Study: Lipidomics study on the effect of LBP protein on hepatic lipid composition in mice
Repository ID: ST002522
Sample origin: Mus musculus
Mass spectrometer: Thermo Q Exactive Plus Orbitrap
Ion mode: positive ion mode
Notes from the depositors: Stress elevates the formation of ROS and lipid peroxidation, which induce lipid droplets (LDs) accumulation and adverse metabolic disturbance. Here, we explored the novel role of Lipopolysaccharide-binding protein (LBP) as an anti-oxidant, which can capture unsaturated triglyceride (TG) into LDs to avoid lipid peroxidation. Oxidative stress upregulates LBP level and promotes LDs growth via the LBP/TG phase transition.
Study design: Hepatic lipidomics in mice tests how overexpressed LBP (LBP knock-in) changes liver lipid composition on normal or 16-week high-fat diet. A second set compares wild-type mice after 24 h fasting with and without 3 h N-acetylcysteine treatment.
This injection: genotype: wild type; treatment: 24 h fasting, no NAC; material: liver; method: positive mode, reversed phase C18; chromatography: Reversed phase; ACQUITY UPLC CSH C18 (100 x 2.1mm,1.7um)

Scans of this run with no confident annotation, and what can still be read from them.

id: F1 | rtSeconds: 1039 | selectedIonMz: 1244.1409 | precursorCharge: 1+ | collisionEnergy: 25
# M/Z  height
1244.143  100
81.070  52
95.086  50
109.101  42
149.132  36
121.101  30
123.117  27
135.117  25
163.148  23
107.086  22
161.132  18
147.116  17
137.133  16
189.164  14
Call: Fragments with one fitting formula: 163.148 C12H19+, 161.132 C12H17+, 149.132 C11H17+, 147.116 C11H15+, 137.133 C10H17+, 135.117 C10H15+, 123.117 C9H15+, 121.101 C9H13+, 109.101 C8H13+, 107.086 C8H11+, 95.086 C7H11+, 81.070 C6H9+. Formula: undetermined. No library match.

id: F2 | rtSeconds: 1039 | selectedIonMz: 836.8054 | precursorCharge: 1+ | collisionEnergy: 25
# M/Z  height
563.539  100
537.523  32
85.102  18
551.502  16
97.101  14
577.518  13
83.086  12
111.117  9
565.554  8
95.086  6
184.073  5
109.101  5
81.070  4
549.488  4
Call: Best ion formula, uncertain: C53H106NO5+.
Peak formulas, by exact mass: 565.554 C37H73O3+; 563.539 C37H71O3+; 537.523 C35H69O3+; 111.117 C8H15+; 109.101 C8H13+; 97.101 C7H13+; 95.086 C7H11+; 85.102 C6H13+; 83.086 C6H11+; 81.070 C6H9+

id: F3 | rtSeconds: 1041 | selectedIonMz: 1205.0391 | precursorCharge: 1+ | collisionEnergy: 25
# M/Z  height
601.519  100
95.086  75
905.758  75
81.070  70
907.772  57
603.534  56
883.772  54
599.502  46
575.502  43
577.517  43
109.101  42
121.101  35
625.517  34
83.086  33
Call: Fragments with one fitting formula: 121.101 C9H13+, 109.101 C8H13+, 95.086 C7H11+, 83.086 C6H11+, 81.070 C6H9+. Formula: undetermined. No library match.

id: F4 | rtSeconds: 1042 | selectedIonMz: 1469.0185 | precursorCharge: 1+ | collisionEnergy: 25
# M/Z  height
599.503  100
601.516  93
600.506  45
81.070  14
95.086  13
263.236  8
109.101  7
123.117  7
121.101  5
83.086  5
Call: The ion is C81H148NO17P2+. Some main peaks are unassigned, so the spectrum may be mixed.

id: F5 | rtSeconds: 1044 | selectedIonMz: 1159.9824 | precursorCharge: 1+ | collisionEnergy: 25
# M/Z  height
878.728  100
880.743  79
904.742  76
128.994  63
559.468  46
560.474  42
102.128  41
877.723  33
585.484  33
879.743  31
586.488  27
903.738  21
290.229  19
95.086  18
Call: The ion is C73H132NaO8+. Another ion of the same compound would help confirm this.

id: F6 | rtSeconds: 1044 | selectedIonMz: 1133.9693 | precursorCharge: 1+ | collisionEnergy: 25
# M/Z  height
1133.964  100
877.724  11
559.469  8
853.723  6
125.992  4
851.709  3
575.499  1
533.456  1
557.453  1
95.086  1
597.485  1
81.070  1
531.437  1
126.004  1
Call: Fragments with one fitting formula: 95.086 C7H11+, 81.070 C6H9+. Formula: undetermined. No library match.

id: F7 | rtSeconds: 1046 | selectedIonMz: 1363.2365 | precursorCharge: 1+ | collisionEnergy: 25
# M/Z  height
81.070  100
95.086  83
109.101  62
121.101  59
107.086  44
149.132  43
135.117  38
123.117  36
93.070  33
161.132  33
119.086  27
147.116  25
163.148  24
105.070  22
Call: Fragments with one fitting formula: 163.148 C12H19+, 161.132 C12H17+, 149.132 C11H17+, 147.116 C11H15+, 135.117 C10H15+, 123.117 C9H15+, 121.101 C9H13+, 119.086 C9H11+, 109.101 C8H13+, 107.086 C8H11+, 105.070 C8H9+, 95.086 C7H11+, 93.070 C7H9+, 81.070 C6H9+. Formula: undetermined. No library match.

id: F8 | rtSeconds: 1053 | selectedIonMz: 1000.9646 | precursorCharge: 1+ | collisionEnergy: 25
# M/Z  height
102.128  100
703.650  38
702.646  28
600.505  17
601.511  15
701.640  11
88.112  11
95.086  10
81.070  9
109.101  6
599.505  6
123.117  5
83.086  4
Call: Fragments with one fitting formula: 109.101 C8H13+, 102.128 C6H16N+, 95.086 C7H11+, 88.112 C5H14N+, 81.070 C6H9+. Formula: undetermined. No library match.

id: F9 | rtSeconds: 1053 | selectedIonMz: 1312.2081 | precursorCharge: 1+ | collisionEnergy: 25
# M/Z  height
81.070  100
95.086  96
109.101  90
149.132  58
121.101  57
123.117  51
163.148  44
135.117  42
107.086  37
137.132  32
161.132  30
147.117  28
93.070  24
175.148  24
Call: Fragments with one fitting formula: 163.148 C12H19+, 149.132 C11H17+, 147.117 C11H15+, 137.132 C10H17+, 135.117 C10H15+, 123.117 C9H15+, 121.101 C9H13+, 109.101 C8H13+, 107.086 C8H11+, 95.086 C7H11+, 93.070 C7H9+, 81.070 C6H9+. Formula: undetermined. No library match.

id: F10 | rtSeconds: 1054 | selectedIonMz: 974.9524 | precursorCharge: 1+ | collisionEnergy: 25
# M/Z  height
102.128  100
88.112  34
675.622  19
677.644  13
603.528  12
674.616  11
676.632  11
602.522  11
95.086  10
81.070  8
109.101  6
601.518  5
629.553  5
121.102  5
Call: Fragments with one fitting formula: 121.102 C9H13+, 109.101 C8H13+, 102.128 C6H16N+, 95.086 C7H11+, 88.112 C5H14N+, 81.070 C6H9+. Formula: undetermined. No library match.

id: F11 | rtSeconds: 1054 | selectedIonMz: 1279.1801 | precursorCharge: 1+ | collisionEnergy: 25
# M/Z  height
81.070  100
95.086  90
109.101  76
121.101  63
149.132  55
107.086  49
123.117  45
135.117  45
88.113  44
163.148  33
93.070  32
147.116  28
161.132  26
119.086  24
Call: Fragments with one fitting formula: 163.148 C12H19+, 161.132 C12H17+, 149.132 C11H17+, 147.116 C11H15+, 135.117 C10H15+, 123.117 C9H15+, 121.101 C9H13+, 119.086 C9H11+, 109.101 C8H13+, 107.086 C8H11+, 95.086 C7H11+, 93.070 C7H9+, 88.113 C5H14N+, 81.070 C6H9+. Formula: undetermined. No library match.

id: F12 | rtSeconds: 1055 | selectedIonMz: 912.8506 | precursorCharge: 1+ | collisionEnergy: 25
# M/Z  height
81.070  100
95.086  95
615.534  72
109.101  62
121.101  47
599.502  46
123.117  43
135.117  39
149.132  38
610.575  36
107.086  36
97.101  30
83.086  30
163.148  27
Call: Best ion formula, uncertain: C63H110NO2+. Estimated probability 0.58.
Peak formulas, by exact mass: 163.148 C12H19+; 149.132 C11H17+; 135.117 C10H15+; 123.117 C9H15+; 121.101 C9H13+; 109.101 C8H13+; 107.086 C8H11+; 97.101 C7H13+; 95.086 C7H11+; 83.086 C6H11+; 81.070 C6H9+
Structure candidates for C63H106O2 [M+NH4]+, most likely first: 37% CCCCCCCCC=CCCCCCCCC(=O)OCC=C(C)CCC=C(C)CCC=C(C)CCC=C(C)CCC=C(C)CCC=C(C)CCC=C(C)CCC=C(C)CCC=C(C)C; 63% none of these

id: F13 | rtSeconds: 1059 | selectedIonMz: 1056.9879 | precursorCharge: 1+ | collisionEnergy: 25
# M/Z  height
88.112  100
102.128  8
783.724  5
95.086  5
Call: Best ion formula, uncertain: C68H130NO6+. Estimated probability 0.88.
Peak formulas, by exact mass: 783.724 C52H95O4+; 95.086 C7H11+

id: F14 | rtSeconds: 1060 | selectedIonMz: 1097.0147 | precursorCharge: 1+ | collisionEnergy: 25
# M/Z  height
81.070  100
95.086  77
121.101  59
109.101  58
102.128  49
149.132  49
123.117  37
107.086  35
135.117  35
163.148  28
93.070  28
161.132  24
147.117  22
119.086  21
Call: Fragments with one fitting formula: 163.148 C12H19+, 161.132 C12H17+, 149.132 C11H17+, 147.117 C11H15+, 135.117 C10H15+, 123.117 C9H15+, 121.101 C9H13+, 119.086 C9H11+, 109.101 C8H13+, 107.086 C8H11+, 102.128 C6H16N+, 95.086 C7H11+, 93.070 C7H9+, 81.070 C6H9+. Formula: undetermined. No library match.

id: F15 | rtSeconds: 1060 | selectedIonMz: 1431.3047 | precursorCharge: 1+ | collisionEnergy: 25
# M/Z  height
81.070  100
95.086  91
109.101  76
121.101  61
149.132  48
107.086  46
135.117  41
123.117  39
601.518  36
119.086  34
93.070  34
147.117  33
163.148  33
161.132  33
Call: Fragments with one fitting formula: 163.148 C12H19+, 161.132 C12H17+, 149.132 C11H17+, 147.117 C11H15+, 135.117 C10H15+, 123.117 C9H15+, 121.101 C9H13+, 119.086 C9H11+, 109.101 C8H13+, 107.086 C8H11+, 95.086 C7H11+, 93.070 C7H9+, 81.070 C6H9+. Formula: undetermined. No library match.

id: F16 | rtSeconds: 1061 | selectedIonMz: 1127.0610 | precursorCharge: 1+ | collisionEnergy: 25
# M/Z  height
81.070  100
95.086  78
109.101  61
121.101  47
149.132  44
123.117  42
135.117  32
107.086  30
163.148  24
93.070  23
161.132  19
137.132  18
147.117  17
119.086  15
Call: Best ion formula, uncertain: C80H136NO+. Estimated probability 0.62.
Peak formulas, by exact mass: 163.148 C12H19+; 161.132 C12H17+; 149.132 C11H17+; 147.117 C11H15+; 137.132 C10H17+; 135.117 C10H15+; 123.117 C9H15+; 121.101 C9H13+; 119.086 C9H11+; 109.101 C8H13+; 107.086 C8H11+; 95.086 C7H11+; 93.070 C7H9+; 81.070 C6H9+
Structure candidates for C80H132O [M+NH4]+, most likely first: 29% Dolichol-16, CC(C)=CCCC(C)=CCCC(C)=CCCC(C)=CCCC(C)=CCCC(C)=CCCC(C)=CCCC(C)=CCCC(C)=CCCC(C)=CCCC(C)=CCCC(C)=CCCC(C)=CCCC(C)=CCCC(C)=CCCC(C)CCO; 71% none of these

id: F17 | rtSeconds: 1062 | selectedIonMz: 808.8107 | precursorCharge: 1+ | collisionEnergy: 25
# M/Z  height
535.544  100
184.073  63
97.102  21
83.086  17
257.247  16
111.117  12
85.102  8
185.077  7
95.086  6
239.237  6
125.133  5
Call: Fragments with one fitting formula: 125.133 C9H17+, 111.117 C8H15+, 97.102 C7H13+, 95.086 C7H11+, 85.102 C6H13+, 83.086 C6H11+. Formula: undetermined. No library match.

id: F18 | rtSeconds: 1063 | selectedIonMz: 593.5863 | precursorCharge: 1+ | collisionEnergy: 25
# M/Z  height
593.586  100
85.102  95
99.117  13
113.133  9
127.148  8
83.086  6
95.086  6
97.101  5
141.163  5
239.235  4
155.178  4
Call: Ranked ion formulas (unconfirmed): C39H77O3+, score 0.86. Top candidate: [M+H]+ of C39H76O3. If C39H77O3+: fragments: 141.163 C10H21+, 127.148 C9H19+, 113.133 C8H17+, 99.117 C7H15+, 97.101 C7H13+, 95.086 C7H11+, 85.102 C6H13+, 83.086 C6H11+. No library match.

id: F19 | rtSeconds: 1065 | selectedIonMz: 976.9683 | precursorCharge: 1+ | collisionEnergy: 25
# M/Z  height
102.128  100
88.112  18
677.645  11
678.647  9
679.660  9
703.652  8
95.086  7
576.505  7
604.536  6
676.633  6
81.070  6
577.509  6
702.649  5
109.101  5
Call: Fragments with one fitting formula: 109.101 C8H13+, 102.128 C6H16N+, 95.086 C7H11+, 88.112 C5H14N+, 81.070 C6H9+. Formula: undetermined. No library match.

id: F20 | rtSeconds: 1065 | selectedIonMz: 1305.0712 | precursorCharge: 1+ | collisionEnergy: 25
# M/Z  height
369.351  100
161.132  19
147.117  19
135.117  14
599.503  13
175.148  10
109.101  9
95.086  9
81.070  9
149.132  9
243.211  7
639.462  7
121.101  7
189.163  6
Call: Fragments with one fitting formula: 161.132 C12H17+, 149.132 C11H17+, 147.117 C11H15+, 135.117 C10H15+, 121.101 C9H13+, 109.101 C8H13+, 95.086 C7H11+, 81.070 C6H9+. Formula: undetermined. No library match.

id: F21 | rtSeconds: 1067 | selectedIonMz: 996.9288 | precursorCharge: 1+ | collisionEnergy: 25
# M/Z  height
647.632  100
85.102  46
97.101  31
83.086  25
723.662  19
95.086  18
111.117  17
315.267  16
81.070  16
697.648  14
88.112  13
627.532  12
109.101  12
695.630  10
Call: Best ion formula, uncertain: C65H122NO5+. Another ion of the same compound would help confirm this. Estimated probability 0.82.
Peak formulas, by exact mass: 697.648 C47H85O3+; 647.632 C43H83O3+; 111.117 C8H15+; 109.101 C8H13+; 97.101 C7H13+; 95.086 C7H11+; 88.112 C5H14N+; 85.102 C6H13+; 83.086 C6H11+; 81.070 C6H9+

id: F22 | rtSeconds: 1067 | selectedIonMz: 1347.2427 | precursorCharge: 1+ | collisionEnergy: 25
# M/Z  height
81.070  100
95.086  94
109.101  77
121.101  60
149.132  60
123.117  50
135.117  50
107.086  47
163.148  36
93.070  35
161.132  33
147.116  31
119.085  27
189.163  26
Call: Fragments with one fitting formula: 163.148 C12H19+, 149.132 C11H17+, 147.116 C11H15+, 135.117 C10H15+, 123.117 C9H15+, 121.101 C9H13+, 119.085 C9H11+, 109.101 C8H13+, 107.086 C8H11+, 95.086 C7H11+, 93.070 C7H9+, 81.070 C6H9+. Formula: undetermined. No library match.

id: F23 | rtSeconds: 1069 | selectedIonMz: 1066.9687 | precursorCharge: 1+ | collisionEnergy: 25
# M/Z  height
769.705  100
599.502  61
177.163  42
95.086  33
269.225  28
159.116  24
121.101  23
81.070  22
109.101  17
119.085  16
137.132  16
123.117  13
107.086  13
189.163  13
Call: Best ion formula, uncertain: C69H128NO6+.
Peak formulas, by exact mass: 769.705 C51H93O4+; 599.502 C39H67O4+; 189.163 C14H21+; 177.163 C13H21+; 159.116 C12H15+; 137.132 C10H17+; 123.117 C9H15+; 121.101 C9H13+; 119.085 C9H11+; 109.101 C8H13+; 107.086 C8H11+; 95.086 C7H11+; 81.070 C6H9+

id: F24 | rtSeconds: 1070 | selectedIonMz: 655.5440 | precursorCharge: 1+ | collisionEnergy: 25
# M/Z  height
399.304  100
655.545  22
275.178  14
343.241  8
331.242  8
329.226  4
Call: Ranked ion formulas (unconfirmed): C46H71O2+, score 0.77. If C46H71O2+: fragment formulas: 399.304 C30H39+, 343.241 C26H31+, 331.242 C25H31+, 329.226 C25H29+. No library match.

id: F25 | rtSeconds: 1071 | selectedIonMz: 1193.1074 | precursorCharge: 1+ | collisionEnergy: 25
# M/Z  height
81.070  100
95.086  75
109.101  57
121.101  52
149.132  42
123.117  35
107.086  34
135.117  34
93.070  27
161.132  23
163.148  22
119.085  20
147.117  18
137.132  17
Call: Fragments with one fitting formula: 163.148 C12H19+, 161.132 C12H17+, 149.132 C11H17+, 147.117 C11H15+, 137.132 C10H17+, 135.117 C10H15+, 123.117 C9H15+, 121.101 C9H13+, 119.085 C9H11+, 109.101 C8H13+, 107.086 C8H11+, 95.086 C7H11+, 93.070 C7H9+, 81.070 C6H9+. Formula: undetermined. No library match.

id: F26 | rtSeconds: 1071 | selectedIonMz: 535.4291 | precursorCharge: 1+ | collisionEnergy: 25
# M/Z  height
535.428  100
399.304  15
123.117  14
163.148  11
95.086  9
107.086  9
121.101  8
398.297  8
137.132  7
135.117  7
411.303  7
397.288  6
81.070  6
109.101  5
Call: Ranked ion formulas (unconfirmed): C40H55+, score 0.65. If C40H55+: fragment formulas: 399.304 C30H39+, 397.288 C30H37+, 163.148 C12H19+, 137.132 C10H17+, 135.117 C10H15+, 123.117 C9H15+, 121.101 C9H13+, 109.101 C8H13+, 107.086 C8H11+, 95.086 C7H11+, 81.070 C6H9+. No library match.

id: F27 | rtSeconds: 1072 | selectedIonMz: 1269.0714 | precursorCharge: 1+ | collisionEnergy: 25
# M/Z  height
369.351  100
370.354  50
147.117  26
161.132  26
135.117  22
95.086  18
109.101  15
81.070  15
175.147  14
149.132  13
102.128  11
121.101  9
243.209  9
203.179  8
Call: Fragments with one fitting formula: 161.132 C12H17+, 149.132 C11H17+, 147.117 C11H15+, 135.117 C10H15+, 121.101 C9H13+, 109.101 C8H13+, 102.128 C6H16N+, 95.086 C7H11+, 81.070 C6H9+. Formula: undetermined. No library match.

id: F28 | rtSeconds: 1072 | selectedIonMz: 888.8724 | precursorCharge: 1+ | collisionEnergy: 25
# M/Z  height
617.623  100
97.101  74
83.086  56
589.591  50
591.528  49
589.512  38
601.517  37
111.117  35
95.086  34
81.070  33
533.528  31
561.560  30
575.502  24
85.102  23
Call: Fragments with one fitting formula: 111.117 C8H15+, 97.101 C7H13+, 95.086 C7H11+, 85.102 C6H13+, 83.086 C6H11+, 81.070 C6H9+. Formula: undetermined. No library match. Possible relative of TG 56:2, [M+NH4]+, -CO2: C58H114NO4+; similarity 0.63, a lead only.

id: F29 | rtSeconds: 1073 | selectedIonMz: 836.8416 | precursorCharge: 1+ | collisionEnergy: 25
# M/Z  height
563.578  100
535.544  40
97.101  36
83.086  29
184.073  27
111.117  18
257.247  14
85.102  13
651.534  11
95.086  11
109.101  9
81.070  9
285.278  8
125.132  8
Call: Fragments with one fitting formula: 125.132 C9H17+, 111.117 C8H15+, 109.101 C8H13+, 97.101 C7H13+, 95.086 C7H11+, 85.102 C6H13+, 83.086 C6H11+, 81.070 C6H9+. Formula: undetermined. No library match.
